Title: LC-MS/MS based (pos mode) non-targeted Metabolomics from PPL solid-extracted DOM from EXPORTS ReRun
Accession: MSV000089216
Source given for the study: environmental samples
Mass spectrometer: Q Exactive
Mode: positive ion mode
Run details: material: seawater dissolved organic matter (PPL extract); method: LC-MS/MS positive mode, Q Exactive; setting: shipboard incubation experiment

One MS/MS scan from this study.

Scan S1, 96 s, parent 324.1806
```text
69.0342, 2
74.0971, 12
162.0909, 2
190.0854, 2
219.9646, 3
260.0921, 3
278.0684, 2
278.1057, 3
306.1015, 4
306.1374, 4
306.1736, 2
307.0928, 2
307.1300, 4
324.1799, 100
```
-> Tentative composition C17H26NO5+.
